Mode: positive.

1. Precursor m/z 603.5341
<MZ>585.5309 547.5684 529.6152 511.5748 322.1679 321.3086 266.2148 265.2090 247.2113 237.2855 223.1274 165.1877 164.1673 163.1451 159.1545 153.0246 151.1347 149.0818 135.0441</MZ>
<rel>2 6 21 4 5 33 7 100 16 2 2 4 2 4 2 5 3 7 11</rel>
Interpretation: The ion is C39H71O4+. A better scan would help confirm this. Observed at 65.9 min.

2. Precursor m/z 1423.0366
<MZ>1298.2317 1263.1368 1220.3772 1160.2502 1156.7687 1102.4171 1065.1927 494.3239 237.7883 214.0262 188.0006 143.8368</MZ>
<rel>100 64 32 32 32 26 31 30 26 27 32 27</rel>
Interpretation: Tentative composition C77H150NO17P2+. A better scan would help confirm this. Observed at 66.5 min.

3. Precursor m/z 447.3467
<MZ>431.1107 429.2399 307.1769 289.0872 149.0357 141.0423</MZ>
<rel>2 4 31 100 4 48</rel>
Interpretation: Tentative composition C28H47O4+. A better scan would help confirm this. Much of the strong signal is not assigned to this ion. Observed at 66.4 min.

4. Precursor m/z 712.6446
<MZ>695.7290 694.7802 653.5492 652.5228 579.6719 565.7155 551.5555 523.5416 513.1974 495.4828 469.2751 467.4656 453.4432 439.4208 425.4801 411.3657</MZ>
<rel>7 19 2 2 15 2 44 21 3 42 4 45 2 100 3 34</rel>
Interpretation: The ion is C43H86NO6+. A better scan would help confirm this. Observed at 66.8 min.

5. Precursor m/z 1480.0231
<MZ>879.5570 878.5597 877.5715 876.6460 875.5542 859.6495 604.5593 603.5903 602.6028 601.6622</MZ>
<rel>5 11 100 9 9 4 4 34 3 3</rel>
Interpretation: Tentative composition C81H150NaO17P2+. A better scan would help confirm this. Much of the strong signal is not assigned to this ion. Observed at 67.0 min.

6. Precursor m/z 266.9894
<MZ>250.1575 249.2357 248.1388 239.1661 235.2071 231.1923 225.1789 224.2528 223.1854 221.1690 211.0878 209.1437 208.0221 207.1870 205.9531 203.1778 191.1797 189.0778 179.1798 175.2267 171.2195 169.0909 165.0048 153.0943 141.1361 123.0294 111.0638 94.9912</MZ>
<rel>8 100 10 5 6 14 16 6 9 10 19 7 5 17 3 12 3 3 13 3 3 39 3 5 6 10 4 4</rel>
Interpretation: Likely inorganic or metal-containing ion. A better scan would help confirm this. (p = 0.78). Observed at 66.2 min.

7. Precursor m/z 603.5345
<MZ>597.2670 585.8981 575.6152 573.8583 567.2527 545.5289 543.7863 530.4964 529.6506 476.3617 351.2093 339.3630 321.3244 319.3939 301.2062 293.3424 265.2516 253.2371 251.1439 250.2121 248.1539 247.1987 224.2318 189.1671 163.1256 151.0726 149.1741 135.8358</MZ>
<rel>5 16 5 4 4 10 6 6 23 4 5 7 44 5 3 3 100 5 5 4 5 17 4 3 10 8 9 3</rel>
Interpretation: Fragment formulas: 545.5289 C37H69O2+, 339.3630 C23H47O+, 265.2516 C18H33O+. Tentative composition C39H71O4+. Observed at 67.0 min.

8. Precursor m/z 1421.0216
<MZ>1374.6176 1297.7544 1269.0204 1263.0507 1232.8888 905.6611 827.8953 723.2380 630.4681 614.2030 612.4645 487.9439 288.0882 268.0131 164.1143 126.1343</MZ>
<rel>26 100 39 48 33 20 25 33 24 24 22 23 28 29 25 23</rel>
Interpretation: Tentative composition C77H148NO17P2+. Much of the strong signal is not assigned to this ion. Observed at 65.8 min.

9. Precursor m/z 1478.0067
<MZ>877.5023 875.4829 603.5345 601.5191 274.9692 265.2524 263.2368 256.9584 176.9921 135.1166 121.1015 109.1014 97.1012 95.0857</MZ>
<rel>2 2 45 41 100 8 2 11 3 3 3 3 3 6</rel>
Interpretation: Main product ions: 274.9692 C3H10NaO9P2+, 265.2524 C18H33O+, 256.9584 C3H8NaO8P2+. Tentatively the lipid CL 72:5 (C81H148O17P2, [M+Na]+). (p = 0.58). Observed at 66.3 min.

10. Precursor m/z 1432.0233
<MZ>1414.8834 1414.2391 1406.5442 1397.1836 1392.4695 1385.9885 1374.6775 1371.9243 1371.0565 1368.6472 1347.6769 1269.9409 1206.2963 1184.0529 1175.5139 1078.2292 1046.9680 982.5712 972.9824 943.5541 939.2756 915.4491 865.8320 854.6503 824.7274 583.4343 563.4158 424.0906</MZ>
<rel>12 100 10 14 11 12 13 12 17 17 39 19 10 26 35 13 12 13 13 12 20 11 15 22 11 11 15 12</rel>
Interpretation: Tentative composition C77H150NaO17P2+. Observed at 67.1 min.

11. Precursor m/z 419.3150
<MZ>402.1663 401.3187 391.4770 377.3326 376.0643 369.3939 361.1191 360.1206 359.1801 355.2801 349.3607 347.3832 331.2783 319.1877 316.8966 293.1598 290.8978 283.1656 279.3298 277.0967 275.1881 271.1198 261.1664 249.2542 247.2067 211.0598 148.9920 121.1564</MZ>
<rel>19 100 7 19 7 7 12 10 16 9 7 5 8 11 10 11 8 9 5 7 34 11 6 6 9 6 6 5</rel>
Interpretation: The ion is C26H43O4+. A better scan would help confirm this. Observed at 67.2 min.

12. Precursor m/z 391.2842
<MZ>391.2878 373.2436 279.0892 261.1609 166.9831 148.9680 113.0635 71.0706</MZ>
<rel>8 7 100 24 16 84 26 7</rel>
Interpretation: Tentative composition C24H39O4+. A better scan would help confirm this. Much of the strong signal is not assigned to this ion. Observed at 67.2 min.

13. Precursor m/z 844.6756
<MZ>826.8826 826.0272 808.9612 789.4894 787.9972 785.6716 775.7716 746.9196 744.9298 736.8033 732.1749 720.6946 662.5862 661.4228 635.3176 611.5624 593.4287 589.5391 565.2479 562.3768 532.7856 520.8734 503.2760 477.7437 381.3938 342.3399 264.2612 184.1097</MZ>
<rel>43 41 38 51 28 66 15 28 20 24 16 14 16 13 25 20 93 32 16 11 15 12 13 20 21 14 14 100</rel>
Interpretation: Tentative composition C48H95NO8P+. A better scan would help confirm this. Observed at 65.9 min.

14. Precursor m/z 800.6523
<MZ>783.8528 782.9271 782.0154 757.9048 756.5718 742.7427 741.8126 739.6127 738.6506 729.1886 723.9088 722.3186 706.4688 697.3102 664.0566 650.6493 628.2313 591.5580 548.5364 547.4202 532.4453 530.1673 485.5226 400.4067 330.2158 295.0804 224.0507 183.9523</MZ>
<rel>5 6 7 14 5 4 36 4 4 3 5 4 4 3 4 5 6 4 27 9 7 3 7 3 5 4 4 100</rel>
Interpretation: Tentative composition C46H91NO7P+. A better scan would help confirm this. Observed at 67.2 min.

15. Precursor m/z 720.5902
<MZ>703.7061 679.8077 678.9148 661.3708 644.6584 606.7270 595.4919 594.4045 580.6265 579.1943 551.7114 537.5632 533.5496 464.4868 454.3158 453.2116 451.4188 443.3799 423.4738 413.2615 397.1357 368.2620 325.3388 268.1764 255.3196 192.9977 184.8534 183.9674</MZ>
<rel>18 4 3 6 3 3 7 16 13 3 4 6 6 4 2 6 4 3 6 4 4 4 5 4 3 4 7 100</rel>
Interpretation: Tentative composition C40H83NO7P+. Observed at 65.8 min.

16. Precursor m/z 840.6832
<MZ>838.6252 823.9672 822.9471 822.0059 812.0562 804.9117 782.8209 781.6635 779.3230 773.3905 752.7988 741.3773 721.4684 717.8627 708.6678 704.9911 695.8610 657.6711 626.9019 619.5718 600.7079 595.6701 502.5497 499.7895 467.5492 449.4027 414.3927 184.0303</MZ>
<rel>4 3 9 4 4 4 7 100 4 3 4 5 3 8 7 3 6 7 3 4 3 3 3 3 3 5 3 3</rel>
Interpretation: The ion is C49H95NO7P+. A better scan would help confirm this. Observed at 66.5 min.

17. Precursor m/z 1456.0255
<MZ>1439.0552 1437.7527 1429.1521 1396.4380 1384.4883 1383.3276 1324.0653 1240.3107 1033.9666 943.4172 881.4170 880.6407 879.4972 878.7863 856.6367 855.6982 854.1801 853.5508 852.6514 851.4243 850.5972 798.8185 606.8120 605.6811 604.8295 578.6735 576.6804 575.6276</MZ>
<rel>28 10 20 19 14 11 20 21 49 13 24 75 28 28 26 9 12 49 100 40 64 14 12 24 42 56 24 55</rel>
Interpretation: Tentative composition C81H149O17P2+. Another ion of the same compound would help confirm this. Much of the strong signal is not assigned to this ion. Observed at 66.1 min.

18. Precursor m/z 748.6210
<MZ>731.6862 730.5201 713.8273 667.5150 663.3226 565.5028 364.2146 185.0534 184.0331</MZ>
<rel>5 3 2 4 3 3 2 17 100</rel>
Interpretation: Tentative composition C42H87NO7P+. A better scan would help confirm this. Much of the strong signal is not assigned to this ion. Observed at 66.1 min.

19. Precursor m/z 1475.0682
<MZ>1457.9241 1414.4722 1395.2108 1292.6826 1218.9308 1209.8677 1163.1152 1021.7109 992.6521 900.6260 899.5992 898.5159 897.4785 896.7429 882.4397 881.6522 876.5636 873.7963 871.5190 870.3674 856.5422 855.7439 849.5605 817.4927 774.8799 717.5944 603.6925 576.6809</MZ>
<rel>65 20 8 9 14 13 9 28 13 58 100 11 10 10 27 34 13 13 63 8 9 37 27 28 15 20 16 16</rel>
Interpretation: Tentative composition C81H154NO17P2+. Much of the strong signal is not assigned to this ion. Observed at 66.8 min.

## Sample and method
Sample origin: Homo sapiens
Instrument: LTQ Orbitrap Velos
Method: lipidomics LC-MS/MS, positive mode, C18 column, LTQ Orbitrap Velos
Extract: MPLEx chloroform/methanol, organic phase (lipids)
Time: 0 h
Treatment: mock infection
Material: cultured lung cells, lipid extract
Strain: Calu-3
Project: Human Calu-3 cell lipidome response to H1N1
